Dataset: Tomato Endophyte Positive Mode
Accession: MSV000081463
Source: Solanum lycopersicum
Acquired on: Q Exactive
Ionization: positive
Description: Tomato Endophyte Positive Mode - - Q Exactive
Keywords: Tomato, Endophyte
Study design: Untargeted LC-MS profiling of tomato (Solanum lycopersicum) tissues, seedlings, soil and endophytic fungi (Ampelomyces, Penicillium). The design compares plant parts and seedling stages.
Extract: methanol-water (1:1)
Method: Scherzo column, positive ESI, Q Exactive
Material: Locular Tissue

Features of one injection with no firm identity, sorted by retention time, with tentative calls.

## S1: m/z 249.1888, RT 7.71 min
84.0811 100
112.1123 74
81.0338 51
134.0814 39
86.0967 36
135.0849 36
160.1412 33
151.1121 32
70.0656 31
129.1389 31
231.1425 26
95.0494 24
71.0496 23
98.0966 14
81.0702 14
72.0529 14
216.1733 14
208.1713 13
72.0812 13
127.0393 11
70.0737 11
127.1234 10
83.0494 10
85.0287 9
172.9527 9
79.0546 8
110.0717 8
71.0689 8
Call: Not annotated.

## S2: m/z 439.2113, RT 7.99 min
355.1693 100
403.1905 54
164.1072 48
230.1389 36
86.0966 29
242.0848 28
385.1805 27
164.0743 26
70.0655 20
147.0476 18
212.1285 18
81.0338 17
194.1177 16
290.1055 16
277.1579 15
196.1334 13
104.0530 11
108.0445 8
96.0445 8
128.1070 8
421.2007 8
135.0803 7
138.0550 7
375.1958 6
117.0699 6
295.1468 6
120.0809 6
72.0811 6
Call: Neutral losses: 2 H2O to 403.1905, 3 H2O to 385.1805, C6H10O5 to 277.1579. By mass alone: 164.1072 C10H14NO+, 138.0550 C7H8NO2+, 128.1070 C7H14NO+, 120.0809 C8H10N+, 117.0699 C9H9+, 108.0445 C6H6NO+, 96.0445 C5H6NO+, 86.0966 C5H12N+, 81.0338 C5H5O+, 72.0811 C4H10N+, 70.0655 C4H8N+. Candidate ion formulas, none certain: C18H35N2O8S+, score 0.30.

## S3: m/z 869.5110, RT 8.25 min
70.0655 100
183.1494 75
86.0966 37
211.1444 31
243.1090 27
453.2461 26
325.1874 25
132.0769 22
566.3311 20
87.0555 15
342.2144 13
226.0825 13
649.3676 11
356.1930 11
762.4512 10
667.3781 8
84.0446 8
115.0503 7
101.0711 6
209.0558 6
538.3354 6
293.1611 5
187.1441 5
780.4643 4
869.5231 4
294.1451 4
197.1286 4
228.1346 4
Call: By mass alone: 115.0503 C4H7N2O2+, 101.0711 C4H9N2O+, 87.0555 C3H7N2O+, 86.0966 C5H12N+, 84.0446 C4H6NO+, 70.0655 C4H8N+.

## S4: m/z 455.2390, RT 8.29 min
371.1972 100 C21H27N2O4+ (loss of CH8O4)
164.1073 44 C10H14NO+
419.2189 38 C22H31N2O6+ (loss of 2 H2O)
86.0966 35 C5H12N+
230.1390 27 C11H20NO4+
120.0809 19 C8H10N+
180.1022 18 C10H14NO2+
258.1124 15
212.1284 14 C11H18NO3+
401.2084 12 C22H29N2O5+ (loss of 3 H2O)
81.0337 12 C5H5O+
196.1335 11 C11H18NO2+
194.1177 9 C11H16NO2+
293.1858 9 C16H25N2O3+
135.0804 9 C9H11O+
96.0446 9 C5H6NO+
70.0655 9 C4H8N+
306.1327 8 C16H20NO5+
311.1750 8 C19H23N2O2+
128.1071 7 C7H14NO+
108.0444 7 C6H6NO+
117.0699 6 C9H9+
244.1186 6 C11H18NO5+
227.1761 5 C12H23N2O2+
199.1808 5 C11H23N2O+
198.0914 5 C13H12NO+
138.0552 5 C7H8NO2+
437.2314 4
Call: Likely formula C22H34N2O8 ([M+H]+, ion C22H35N2O8+). Class: Carboxylic acids and derivatives.
Candidates for C22H34N2O8 [M+H]+, with the chance of each: COC(=O)C(Cc1ccccc1)NC(=O)C(CC(C)C)NCC(=O)C(O)C(O)C(O)CO (in silico) (11%) | none of these (89%)

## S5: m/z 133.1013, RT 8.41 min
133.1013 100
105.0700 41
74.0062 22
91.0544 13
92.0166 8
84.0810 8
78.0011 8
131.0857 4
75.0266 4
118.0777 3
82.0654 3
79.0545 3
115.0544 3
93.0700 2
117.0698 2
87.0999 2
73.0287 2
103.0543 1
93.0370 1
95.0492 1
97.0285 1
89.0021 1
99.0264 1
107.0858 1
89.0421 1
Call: Neutral losses: C2H4 to 105.0700, C3H6 to 91.0544. By mass alone: 131.0857 C10H11+, 105.0700 C8H9+, 93.0700 C7H9+, 91.0544 C7H7+, 79.0545 C6H7+.

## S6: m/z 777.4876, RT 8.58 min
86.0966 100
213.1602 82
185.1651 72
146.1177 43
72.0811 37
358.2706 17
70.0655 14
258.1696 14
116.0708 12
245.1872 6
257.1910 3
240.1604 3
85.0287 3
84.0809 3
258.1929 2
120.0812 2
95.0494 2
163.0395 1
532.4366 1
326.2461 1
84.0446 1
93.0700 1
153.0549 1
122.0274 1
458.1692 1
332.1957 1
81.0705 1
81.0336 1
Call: By mass alone: 146.1177 C7H16NO2+, 116.0708 C5H10NO2+, 86.0966 C5H12N+, 72.0811 C4H10N+, 70.0655 C4H8N+.

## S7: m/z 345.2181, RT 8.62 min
144.0810 100 C10H10N+
177.0550 12 C10H9O3+
178.0583 11
345.2180 9 precursor
145.0286 8 C9H5O2+
214.1441 7 C11H20NO3+
146.0320 6
196.1335 5 C11H18NO2+
132.0811 4 C9H10N+
117.0335 2
117.0701 2
118.0372 2
250.1442 2
91.0544 2
178.1228 2
208.0693 1
81.0702 1
86.0966 1
150.1279 1
151.0758 1
327.2055 1
298.1793 1
93.0701 1
Call: Best ion formula, uncertain: C20H29N2O3+.

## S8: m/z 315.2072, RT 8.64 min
298.1800 100 C19H24NO2+ (loss of NH3)
178.0582 73
177.0549 60
144.0810 48 C10H10N+
286.1801 33 C18H24NO2+ (loss of CH3N)
121.0650 33 C8H9O+
145.0286 31 C9H5O2+
146.0320 28
122.0683 24
315.2038 11 precursor
93.0700 9 C7H9+
170.0967 9 C12H12N+
168.0807 7 C12H10N+
169.0887 6
130.0654 6 C9H8N+
117.0336 6 C8H5O+
156.0812 5 C11H10N+
118.0370 5
91.0543 4 C7H7+
280.1695 4 C19H22NO+ (loss of H2O + NH3)
182.0965 4 C13H12N+
184.1126 4 C13H14N+
94.0733 3
81.0700 3
107.0857 3
103.0544 3
95.0855 3
131.0856 3
Call: Best ion formula, uncertain: C19H27N2O2+.
Candidates for C19H23NO2 [M+NH4]+, with the chance of each: ibuprofen piconol, CC(C)Cc1ccc(C(C)C(=O)OCc2ccccn2)cc1 (10%) | none of these (90%)

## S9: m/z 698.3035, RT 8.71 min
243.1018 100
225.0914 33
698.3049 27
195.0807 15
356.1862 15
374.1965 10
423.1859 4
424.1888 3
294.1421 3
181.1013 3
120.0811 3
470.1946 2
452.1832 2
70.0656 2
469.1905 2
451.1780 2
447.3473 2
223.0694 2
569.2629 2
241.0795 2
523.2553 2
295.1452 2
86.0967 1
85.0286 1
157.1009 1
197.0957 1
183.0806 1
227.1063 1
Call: Neutral losses: C12H20O10 to 374.1965. Candidate ion formulas, none certain: C33H48NO15+, score 0.88. Under C33H48NO15+: assigned ions: 374.1965 C21H28NO5+, 356.1862 C21H26NO4+, 243.1018 C15H15O3+, 225.0914 C15H13O2+, 195.0807 C14H11O+.

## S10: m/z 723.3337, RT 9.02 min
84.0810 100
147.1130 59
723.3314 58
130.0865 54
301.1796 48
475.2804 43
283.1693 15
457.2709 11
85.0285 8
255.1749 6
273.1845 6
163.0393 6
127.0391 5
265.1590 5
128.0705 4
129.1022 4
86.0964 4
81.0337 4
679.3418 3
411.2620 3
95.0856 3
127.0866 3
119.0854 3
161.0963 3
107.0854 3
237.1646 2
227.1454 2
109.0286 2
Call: Candidate ion formulas, none certain: C35H51N2O14+, score 0.52. Top candidate: [M+H]+ of C35H50N2O14. Under C35H51N2O14+: main product ions: 475.2804 C26H39N2O6+, 457.2709 C26H37N2O5+, 301.1796 C19H25O3+, 283.1693 C19H23O2+, 273.1845 C18H25O2+, 265.1590 C19H21O+, 255.1749 C18H23O+, 163.0393 C9H7O3+, 147.1130 C6H15N2O2+, 130.0865 C6H12NO2+, 128.0705 C6H10NO2+, 127.0391 C6H7O3+, 85.0285 C4H5O2+, 84.0810 C5H10N+.

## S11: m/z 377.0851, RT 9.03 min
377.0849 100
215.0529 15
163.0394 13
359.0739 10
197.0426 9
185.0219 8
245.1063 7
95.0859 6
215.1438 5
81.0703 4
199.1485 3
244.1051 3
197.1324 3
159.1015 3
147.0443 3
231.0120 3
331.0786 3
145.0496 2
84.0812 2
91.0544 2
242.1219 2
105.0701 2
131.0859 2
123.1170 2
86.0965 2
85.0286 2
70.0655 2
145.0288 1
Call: Neutral losses: H2O to 359.0739, CH2O2 to 331.0786. By mass alone: 131.0859 C10H11+, 123.1170 C9H15+, 105.0701 C8H9+, 95.0859 C7H11+, 91.0544 C7H7+, 86.0965 C5H12N+, 85.0286 C4H5O2+, 84.0812 C5H10N+, 81.0703 C6H9+, 70.0655 C4H8N+.

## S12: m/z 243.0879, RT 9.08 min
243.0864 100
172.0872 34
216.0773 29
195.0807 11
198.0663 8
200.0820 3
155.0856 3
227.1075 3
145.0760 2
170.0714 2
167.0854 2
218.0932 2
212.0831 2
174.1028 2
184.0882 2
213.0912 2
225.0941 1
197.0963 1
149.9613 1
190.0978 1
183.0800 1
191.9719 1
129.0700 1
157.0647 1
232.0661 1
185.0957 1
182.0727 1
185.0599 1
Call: Neutral losses: HCN to 216.0773, CH3NO to 198.0663. By mass alone: 172.0872 C10H10N3+, 170.0714 C10H8N3+, 145.0760 C9H9N2+.

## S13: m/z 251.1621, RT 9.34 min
251.1624 100 precursor
81.0702 21 C6H9+
95.0856 17 C7H11+
123.0806 15 C8H11O+
93.0700 13 C7H9+
107.0856 11 C8H11+
145.1013 11 C11H13+
119.0857 10 C9H11+
109.0649 10 C7H9O+
233.1540 10
131.0856 10 C10H11+
121.1012 10 C9H13+
109.1010 9 C8H13+
133.1015 9 C10H13+
91.0543 9 C7H7+
79.0545 9 C6H7+
95.0491 8 C6H7O+
135.1167 7 C10H15+
105.0698 7 C8H9+
135.0805 7 C9H11O+
121.0650 7 C8H9O+
108.0444 7
159.1171 7 C12H15+ (loss of CH9NaO3)
81.0338 6 C5H5O+
147.1170 6 C11H15+
125.0598 6 C7H9O2+
149.0965 5 C10H13O+
187.1482 5
Call: Best ion formula, uncertain: C13H24NaO3+. This spectrum alone may not be enough to confirm it.

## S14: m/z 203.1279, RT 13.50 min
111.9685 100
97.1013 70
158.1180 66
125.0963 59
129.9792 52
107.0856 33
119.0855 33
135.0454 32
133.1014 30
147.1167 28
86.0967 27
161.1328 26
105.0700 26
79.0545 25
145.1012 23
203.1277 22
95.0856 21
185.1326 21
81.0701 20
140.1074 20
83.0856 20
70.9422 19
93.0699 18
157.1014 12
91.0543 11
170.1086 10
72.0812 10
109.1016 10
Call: By mass alone: 158.1180 C8H16NO2+, 140.1074 C8H14NO+, 125.0963 C8H13O+, 109.1016 C8H13+, 97.1013 C7H13+, 95.0856 C7H11+, 86.0967 C5H12N+, 83.0856 C6H11+, 81.0701 C6H9+, 72.0812 C4H10N+.

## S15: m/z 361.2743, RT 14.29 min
361.2744 100 precursor
135.0806 84 C9H11O+
177.1275 42 C12H17O+
109.0648 9 C7H9O+
106.0497 8
149.0964 8 C10H13O+
133.1015 7 C10H13+
107.0858 7 C8H11+
109.1010 6 C8H13+
123.0804 4 C8H11O+
91.0544 4 C7H7+
161.0959 4 C11H13O+
81.0701 4 C6H9+
105.0697 4 C8H9+
191.1436 3
97.0648 3
145.1011 3
121.1014 3
147.1168 3
95.0856 2
143.0605 2
179.1429 2
93.0696 2
281.3128 2
123.1167 2
136.0329 2
105.1227 2
Call: Likely formula C23H36O3 ([M+H]+, ion C23H37O3+).
